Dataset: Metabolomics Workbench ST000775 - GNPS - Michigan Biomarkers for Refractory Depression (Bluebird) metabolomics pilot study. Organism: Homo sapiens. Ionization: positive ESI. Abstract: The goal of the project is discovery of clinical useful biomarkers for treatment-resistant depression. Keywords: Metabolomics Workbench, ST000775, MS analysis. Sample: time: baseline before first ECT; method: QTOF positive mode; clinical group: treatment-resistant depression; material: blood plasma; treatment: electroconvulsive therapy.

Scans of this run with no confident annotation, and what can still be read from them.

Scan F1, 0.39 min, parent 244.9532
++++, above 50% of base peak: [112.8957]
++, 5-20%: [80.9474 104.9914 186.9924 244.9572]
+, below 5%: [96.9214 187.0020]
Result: Reads as inorganic or metal-containing ion. (p = 0.80)

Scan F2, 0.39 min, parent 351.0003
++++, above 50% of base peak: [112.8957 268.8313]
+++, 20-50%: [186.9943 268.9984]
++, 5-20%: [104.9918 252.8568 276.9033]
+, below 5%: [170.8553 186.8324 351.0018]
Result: Reads as inorganic or metal-containing ion. (p = 0.80)

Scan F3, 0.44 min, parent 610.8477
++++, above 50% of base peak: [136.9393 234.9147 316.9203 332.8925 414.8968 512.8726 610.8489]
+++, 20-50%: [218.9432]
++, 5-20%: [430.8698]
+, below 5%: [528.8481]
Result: Reads as inorganic or metal-containing ion. (p = 0.80)

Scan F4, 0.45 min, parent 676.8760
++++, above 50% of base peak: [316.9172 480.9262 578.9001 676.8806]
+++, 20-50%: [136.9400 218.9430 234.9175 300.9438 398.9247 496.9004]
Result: Reads as inorganic or metal-containing ion. (p = 0.80)

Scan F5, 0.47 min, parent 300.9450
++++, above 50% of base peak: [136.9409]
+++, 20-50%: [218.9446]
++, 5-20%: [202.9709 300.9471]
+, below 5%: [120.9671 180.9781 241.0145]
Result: Reads as inorganic or metal-containing ion. (p = 0.80)

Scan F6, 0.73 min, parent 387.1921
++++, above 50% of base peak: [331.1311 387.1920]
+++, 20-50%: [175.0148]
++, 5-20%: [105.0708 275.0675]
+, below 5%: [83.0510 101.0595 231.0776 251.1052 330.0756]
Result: Mass differences fit C4H8 to 331.1311. By mass alone: 105.0708 C8H9+. Ranked ion formulas (unconfirmed): C24H28NaO3+, score 0.10. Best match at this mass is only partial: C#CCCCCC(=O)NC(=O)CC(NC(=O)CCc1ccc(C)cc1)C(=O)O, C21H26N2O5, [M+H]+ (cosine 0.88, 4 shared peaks).

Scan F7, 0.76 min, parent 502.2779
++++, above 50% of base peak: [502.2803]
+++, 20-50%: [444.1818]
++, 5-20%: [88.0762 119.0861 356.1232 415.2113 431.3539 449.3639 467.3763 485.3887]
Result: By mass alone: 119.0861 C9H11+, 88.0762 C4H10NO+.

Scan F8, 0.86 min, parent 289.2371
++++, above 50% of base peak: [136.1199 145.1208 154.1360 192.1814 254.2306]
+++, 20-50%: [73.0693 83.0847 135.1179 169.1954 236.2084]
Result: Possibly a dimer of the ion at 145.1208. By mass alone: 169.1954 C12H25+, 83.0847 C6H11+.

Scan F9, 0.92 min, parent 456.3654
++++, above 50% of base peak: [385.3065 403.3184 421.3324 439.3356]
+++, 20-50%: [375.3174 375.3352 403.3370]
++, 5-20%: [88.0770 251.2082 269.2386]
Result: Mass differences fit H2O + NH3 to 421.3324. By mass alone: 88.0770 C4H10NO+.

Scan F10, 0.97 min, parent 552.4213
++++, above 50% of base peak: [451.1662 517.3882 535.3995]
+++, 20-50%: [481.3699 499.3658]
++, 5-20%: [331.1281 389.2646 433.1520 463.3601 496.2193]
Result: Mass differences fit NH3 to 535.3995, H2O + NH3 to 517.3882.

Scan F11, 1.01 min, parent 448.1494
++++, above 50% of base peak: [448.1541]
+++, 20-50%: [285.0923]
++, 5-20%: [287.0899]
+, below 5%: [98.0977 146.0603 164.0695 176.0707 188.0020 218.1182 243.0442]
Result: Ranked ion formulas (unconfirmed): C24H22N3O6+, score 0.22.

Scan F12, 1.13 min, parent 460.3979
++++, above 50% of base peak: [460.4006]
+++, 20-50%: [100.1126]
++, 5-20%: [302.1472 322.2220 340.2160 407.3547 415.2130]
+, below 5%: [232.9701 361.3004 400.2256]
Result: By mass alone: 100.1126 C6H14N+. Ranked ion formulas (unconfirmed): C26H54NO5+, score 0.40.

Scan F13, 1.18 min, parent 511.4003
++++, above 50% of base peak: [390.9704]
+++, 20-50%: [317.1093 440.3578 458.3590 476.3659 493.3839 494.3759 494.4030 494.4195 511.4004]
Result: Mass differences fit NH3 to 494.3759, H2O + NH3 to 476.3659.

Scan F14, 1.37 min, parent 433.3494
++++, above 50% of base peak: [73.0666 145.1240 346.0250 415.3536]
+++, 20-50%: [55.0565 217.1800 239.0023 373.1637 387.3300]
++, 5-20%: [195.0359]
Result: No confident match or formula.

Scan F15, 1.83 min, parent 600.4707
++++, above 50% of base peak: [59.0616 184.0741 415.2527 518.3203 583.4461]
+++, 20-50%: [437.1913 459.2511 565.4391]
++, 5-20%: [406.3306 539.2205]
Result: Mass differences fit NH3 to 583.4461. By mass alone: 59.0616 C2H7N2+.

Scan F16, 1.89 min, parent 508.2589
++++, above 50% of base peak: [229.0016 435.1691 [C19H33O7P2+ (C4H11N lost)] 491.2316 [C23H41O7P2+ (NH3 lost)]]
++, 5-20%: [165.0310 [C5H10O4P+] 183.0425 207.1766 379.1103 [C15H25O7P2+] 508.2566 [C23H44NO7P2+ (precursor)]]
+, below 5%: [151.1127 [C10H15O+] 491.2905]
Result: Best ion formula, uncertain: C23H44NO7P2+. (p = 0.57)

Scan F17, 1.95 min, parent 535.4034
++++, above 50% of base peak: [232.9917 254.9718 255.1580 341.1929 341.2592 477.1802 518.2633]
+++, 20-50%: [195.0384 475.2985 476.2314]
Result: Unassigned.

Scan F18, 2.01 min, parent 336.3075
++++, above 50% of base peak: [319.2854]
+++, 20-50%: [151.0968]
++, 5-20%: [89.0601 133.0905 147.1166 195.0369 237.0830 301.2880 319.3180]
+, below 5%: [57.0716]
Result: By mass alone: 89.0601 C4H9O2+.

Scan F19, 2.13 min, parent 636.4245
++++, above 50% of base peak: [636.4220 [C32H63NO9P+ (precursor)]]
+++, 20-50%: [184.0732 [C5H15NO4P+]]
++, 5-20%: [59.0630]
+, below 5%: [125.0014 532.3184 574.2308 619.4741 634.3902 634.4561 634.5057]
Result: Best ion formula, uncertain: C32H63NO9P+. Class: Glycerophospholipids. (p = 0.73).
Structure candidates for C32H63NO9P [M]+, most likely first: CCCCCCCCCCCCCCCC(=O)OCCC(COP(=O)(O)OCC[N+](C)(C)C)OC(=O)CCCCCC=O 0.13; CCCCCC=CCC=CCCCCCCCCCC(=O)OCC(COP(=O)(O)OCC[N+](C)(C)C)OCOCCOC 0.11; other 0.76

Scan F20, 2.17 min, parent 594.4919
++++, above 50% of base peak: [594.4951 [C32H68NO8+ (precursor)]]
+++, 20-50%: [73.0670 145.1233 [C8H17O2+] 577.4683 [C32H65O8+ (NH3 lost)]]
++, 5-20%: [217.1803 [C12H25O3+] 289.2383 [C16H33O4+] 361.2963 [C20H41O5+]]
+, below 5%: [433.3525 [C24H49O6+] 505.4127 [C28H57O7+ (C4H11NO lost)] 559.4698]
Result: Ion C32H68NO8+, likely [M+NH4]+ of C32H64O8; structure open. (p = 0.76).
Structure candidates for C32H64O8 [M+NH4]+, most likely first: 1,6,11,16,21,26,31,36-octaoxacyclotetracontane, C1CCOCCCCOCCCCOCCCCOCCCCOCCCCOCCCCOCCCCOC1 0.49; other 0.51

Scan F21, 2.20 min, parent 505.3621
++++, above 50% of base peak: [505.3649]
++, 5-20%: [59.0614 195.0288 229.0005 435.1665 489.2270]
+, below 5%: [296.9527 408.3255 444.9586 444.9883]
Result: By mass alone: 59.0614 C2H7N2+.

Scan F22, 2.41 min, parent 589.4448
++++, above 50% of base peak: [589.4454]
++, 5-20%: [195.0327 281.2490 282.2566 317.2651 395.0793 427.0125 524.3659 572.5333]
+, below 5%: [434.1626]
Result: No annotation.

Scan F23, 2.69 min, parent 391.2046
++++, above 50% of base peak: [251.0461 [C12H12O4P+]]
+++, 20-50%: [149.0233]
++, 5-20%: [177.0903 215.0180 233.0502 331.0505 359.2261 373.0767 374.3263 391.2018 [C22H32O4P+ (precursor)]]
Result: Likely Isodecyl diphenyl phosphate, CC(C)CCCCCCCOP(=O)(Oc1ccccc1)Oc1ccccc1 or a close isomer (C22H31O4P, [M+H]+). Class: Organic phosphoric acids and derivatives. (p = 0.76).
Structure candidates for C22H31O4P [M+H]+, most likely first: Isodecyl diphenyl phosphate, CC(C)CCCCCCCOP(=O)(Oc1ccccc1)Oc1ccccc1 0.47; 3,7-dimethyloctyl diphenyl phosphate, CC(C)CCCC(C)CCOP(=O)(Oc1ccccc1)Oc1ccccc1 0.07; decyl diphenyl phosphate, CCCCCCCCCCOP(=O)(Oc1ccccc1)Oc1ccccc1 0.03; other 0.43

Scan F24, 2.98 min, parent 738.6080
++++, above 50% of base peak: [738.6082 [C40H84NO10+ (precursor)]]
++, 5-20%: [73.0663 145.1224 [C8H17O2+] 217.1795 [C12H25O3+] 289.2370 [C16H33O4+] 721.5795 [C40H81O10+ (NH3 lost)]]
+, below 5%: [361.2953 [C20H41O5+] 433.3512 [C24H49O6+] 505.4133 [C28H57O7+] 577.4637]
Result: Best ion formula, uncertain: C40H84NO10+. (p = 0.64).
Structure candidates for C40H80O10 [M+NH4]+, most likely first: 1,6,11,16,21,26,31,36,41,46-decaoxacyclopentacontane, C1CCOCCCCOCCCCOCCCCOCCCCOCCCCOCCCCOCCCCOCCCCOCCCCOC1 0.46; other 0.54

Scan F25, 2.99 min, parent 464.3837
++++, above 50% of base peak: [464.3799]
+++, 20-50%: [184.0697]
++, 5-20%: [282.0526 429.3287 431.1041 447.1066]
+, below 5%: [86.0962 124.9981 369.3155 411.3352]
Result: By mass alone: 86.0962 C5H12N+.

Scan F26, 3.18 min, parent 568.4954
++++, above 50% of base peak: [533.4546 [C34H61O4+ (H2O + NH3 lost)] 551.4670 [C34H63O5+ (NH3 lost)]]
+++, 20-50%: [515.4437 [C34H59O3+ (2 H2O + NH3 lost)]]
++, 5-20%: [279.2329 [C18H31O2+] 417.3746 497.4344 [C34H57O2+ (H9NO3 lost)]]
+, below 5%: [265.2125 391.3445 487.4463 510.3085]
Result: Best ion formula, uncertain: C34H66NO5+. (p = 0.58)

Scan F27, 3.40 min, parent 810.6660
++++, above 50% of base peak: [810.6647 [C44H92NO11+ (precursor)]]
++, 5-20%: [145.1227 [C8H17O2+] 289.2370 [C16H33O4+] 616.1768 793.6368 [C44H89O11+ (NH3 lost)]]
+, below 5%: [73.0668 217.1793 [C12H25O3+] 361.2929 433.3495 [C31H45O+] 505.4073]
Result: Best ion formula, uncertain: C44H92NO11+. (p = 0.58).
Structure candidates for C44H88O11 [M+NH4]+, most likely first: C1CCOCCCCOCCCCOCCCCOCCCCOCCCCOCCCCOCCCCOCCCCOCCCCOCCCCOC1 0.44; other 0.56

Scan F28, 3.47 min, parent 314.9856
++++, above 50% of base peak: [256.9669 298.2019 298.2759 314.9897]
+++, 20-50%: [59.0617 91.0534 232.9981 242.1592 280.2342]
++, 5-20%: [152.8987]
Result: By mass alone: 59.0617 C2H7N2+.

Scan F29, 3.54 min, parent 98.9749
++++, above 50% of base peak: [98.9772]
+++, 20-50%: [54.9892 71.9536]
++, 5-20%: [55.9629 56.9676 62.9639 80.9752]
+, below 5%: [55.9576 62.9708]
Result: Reads as inorganic or metal-containing ion. (p = 0.80)

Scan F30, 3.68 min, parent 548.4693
++++, above 50% of base peak: [251.2000 [C16H27O2+] 279.2331 [C18H31O2+] 531.4445 [C34H59O4+ (NH3 lost)] 548.4647 [C34H62NO4+ (precursor)]]
++, 5-20%: [95.0853 [C7H11+] 147.1229 195.0390 377.0862 495.4175 [C34H55O2+ (2 H2O + NH3 lost)] 513.4262]
Result: Best ion formula, uncertain: C34H62NO4+. (p = 0.59).
Structure candidates for C34H58O4 [M+NH4]+, most likely first: CCC=CCC=CCC=CCCCCCCCC(=O)OC(C=CCCCCCC)CCCCCCC(=O)O 0.06; CCCC=CCC=CCCCCCCCC(=O)OC(C=CCC=CCCCCC)CCCCCCC(=O)O 0.04; other 0.90

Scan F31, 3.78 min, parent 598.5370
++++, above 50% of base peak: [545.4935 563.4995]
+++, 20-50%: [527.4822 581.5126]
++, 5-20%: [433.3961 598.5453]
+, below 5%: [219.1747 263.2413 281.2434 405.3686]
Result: Mass differences fit NH3 to 581.5126, H2O + NH3 to 563.4995.

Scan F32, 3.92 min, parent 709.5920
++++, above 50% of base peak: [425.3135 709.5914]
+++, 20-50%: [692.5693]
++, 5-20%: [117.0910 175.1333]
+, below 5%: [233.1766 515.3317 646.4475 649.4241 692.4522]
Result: Mass differences fit NH3 to 692.5693. Ranked ion formulas (unconfirmed): C38H81N2O9+, score 0.28; C42H78N4NaO3+, score 0.12.

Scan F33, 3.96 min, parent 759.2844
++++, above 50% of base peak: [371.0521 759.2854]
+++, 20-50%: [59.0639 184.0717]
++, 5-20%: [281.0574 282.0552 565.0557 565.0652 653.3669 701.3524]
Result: Unassigned.

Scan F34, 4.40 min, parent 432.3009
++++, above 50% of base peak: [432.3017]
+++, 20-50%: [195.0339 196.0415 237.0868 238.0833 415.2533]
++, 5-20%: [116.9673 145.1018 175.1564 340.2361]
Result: By mass alone: 145.1018 C11H13+.
